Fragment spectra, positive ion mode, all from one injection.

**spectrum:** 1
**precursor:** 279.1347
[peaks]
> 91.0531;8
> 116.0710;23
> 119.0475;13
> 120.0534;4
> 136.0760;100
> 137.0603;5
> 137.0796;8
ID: Likely tyrosyl-proline, NC(Cc1ccc(O)cc1)C(=O)N1CCCC1C(=O)O or a close isomer (C14H18N2O4, [M+H]+). Retention time: 0.7 min.
Assigned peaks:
- 137.0603: C8H9O2+
- 136.0760: C8H10NO+
- 116.0710: C5H10NO2+
Structure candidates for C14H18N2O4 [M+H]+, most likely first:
- tyrosyl-proline, NC(Cc1ccc(O)cc1)C(=O)N1CCCC1C(=O)O: 77%
- not listed: 23%

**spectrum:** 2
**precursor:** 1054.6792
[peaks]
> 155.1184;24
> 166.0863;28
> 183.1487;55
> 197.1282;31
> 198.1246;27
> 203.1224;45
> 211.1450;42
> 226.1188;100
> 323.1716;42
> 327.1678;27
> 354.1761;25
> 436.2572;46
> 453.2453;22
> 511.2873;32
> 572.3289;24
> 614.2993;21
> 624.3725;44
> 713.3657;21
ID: Low-mass fragments fit 155.1184 C8H15N2O+. Formula: undetermined. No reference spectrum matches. Retention time: 5.0 min.

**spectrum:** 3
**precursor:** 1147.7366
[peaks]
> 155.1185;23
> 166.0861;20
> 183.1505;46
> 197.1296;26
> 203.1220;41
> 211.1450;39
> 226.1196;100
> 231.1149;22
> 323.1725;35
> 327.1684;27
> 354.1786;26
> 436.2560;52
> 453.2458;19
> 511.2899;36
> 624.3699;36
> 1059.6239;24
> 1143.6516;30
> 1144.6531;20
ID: Low-mass fragments fit 155.1185 C8H15N2O+. Formula: undetermined. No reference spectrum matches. Retention time: 5.1 min.

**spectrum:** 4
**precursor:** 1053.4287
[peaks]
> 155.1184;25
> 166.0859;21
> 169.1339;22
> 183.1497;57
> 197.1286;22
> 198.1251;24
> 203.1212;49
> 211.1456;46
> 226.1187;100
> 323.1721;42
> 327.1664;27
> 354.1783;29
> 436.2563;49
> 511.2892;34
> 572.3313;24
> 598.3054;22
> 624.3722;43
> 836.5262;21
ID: Low-mass fragments fit 169.1339 C9H17N2O+, 155.1184 C8H15N2O+. Formula: undetermined. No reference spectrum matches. Retention time: 5.1 min.

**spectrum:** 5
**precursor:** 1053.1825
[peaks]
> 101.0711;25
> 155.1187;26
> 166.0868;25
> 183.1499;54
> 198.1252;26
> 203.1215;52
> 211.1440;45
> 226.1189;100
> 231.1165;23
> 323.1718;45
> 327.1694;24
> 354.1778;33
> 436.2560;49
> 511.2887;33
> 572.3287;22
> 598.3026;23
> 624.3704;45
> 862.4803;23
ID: Low-mass fragments fit 155.1187 C8H15N2O+, 101.0711 C4H9N2O+. Formula: undetermined. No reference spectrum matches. Retention time: 5.1 min.

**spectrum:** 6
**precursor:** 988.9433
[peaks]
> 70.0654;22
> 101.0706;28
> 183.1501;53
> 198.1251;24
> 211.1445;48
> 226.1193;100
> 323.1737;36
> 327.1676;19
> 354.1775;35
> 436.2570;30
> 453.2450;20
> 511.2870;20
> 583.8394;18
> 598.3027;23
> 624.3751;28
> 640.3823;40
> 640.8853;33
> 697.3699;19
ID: Low-mass fragments fit 101.0706 C4H9N2O+, 70.0654 C4H8N+. Often a marker: 70.0654 (proline immonium); isomers are possible. Formula: undetermined. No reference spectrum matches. Retention time: 5.1 min.

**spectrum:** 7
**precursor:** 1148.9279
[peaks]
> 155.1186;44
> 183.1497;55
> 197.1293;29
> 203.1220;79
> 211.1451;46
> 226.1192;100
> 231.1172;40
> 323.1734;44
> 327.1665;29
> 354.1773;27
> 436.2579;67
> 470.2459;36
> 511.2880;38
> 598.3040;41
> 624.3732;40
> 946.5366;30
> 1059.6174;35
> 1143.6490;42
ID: Low-mass fragments fit 155.1186 C8H15N2O+. Formula: undetermined. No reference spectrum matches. Retention time: 5.1 min.

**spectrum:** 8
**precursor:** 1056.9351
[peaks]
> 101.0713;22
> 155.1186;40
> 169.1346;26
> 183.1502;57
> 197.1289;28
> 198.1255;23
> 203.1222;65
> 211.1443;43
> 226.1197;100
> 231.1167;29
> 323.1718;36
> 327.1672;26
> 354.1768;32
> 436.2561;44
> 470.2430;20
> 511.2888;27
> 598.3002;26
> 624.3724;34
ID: Low-mass fragments fit 169.1346 C9H17N2O+, 155.1186 C8H15N2O+, 101.0713 C4H9N2O+. Formula: undetermined. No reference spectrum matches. Retention time: 5.2 min.

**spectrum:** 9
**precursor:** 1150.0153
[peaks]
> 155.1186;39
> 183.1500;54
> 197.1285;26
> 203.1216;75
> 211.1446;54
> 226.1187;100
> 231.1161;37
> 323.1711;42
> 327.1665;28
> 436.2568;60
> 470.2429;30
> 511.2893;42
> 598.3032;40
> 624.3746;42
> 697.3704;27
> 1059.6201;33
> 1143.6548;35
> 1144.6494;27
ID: Low-mass fragments fit 155.1186 C8H15N2O+. Formula: undetermined. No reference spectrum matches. Retention time: 5.2 min.

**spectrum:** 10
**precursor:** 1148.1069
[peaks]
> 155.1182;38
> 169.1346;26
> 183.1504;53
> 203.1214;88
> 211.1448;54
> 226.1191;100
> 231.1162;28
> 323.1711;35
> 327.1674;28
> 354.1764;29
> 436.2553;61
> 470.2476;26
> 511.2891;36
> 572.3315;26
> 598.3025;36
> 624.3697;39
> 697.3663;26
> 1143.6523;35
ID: Low-mass fragments fit 169.1346 C9H17N2O+, 155.1182 C8H15N2O+. Formula: undetermined. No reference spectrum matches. Retention time: 5.2 min.

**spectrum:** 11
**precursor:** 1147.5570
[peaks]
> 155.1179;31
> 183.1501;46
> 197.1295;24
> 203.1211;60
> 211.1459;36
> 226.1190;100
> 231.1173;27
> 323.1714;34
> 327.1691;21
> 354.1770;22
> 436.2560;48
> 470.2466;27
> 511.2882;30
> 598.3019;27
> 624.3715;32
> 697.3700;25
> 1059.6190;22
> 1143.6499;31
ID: Formula: undetermined. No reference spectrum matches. Retention time: 5.2 min.

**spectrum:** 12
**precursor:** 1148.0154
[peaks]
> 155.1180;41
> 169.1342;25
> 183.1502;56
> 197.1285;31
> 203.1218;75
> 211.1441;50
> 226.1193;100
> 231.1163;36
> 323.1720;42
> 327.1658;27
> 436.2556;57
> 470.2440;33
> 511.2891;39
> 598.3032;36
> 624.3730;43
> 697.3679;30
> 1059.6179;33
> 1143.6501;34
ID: Low-mass fragments fit 169.1342 C9H17N2O+. Formula: undetermined. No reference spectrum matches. Retention time: 5.2 min.

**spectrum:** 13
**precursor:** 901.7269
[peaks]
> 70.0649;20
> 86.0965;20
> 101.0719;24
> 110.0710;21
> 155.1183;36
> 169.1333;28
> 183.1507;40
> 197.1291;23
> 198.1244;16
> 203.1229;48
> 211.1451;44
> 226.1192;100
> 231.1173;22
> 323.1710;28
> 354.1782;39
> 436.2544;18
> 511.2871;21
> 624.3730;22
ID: Low-mass fragments fit 155.1183 C8H15N2O+, 110.0710 C5H8N3+, 101.0719 C4H9N2O+, 86.0965 C5H12N+, 70.0649 C4H8N+. Often a marker: 110.0710 (histidine immonium), 86.0965 (leucine or isoleucine immonium), 70.0649 (proline immonium); isomers are possible. Formula: undetermined. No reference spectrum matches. Retention time: 5.3 min.

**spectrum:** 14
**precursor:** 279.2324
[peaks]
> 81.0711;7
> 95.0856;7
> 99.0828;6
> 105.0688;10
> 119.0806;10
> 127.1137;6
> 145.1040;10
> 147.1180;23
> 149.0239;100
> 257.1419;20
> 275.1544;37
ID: Ion formula probably C18H31O2+. This ion alone may not settle the call. Some main peaks are unassigned, so the spectrum may be mixed. Retention time: 6.9 min.

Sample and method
Source: Homo sapiens
Instrument: maXis
Study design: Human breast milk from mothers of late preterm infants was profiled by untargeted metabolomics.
Preparation in this study: Milk extracted with ethanol; C18 reversed-phase UPLC on a Bruker maXis Impact, positive mode LC-MS/MS.
Method: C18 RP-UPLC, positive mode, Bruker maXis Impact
Clinical group: healthy
Material: breast milk
Extract: ethanol
Tags: SEED, untargeted metabolomics, human breast milk
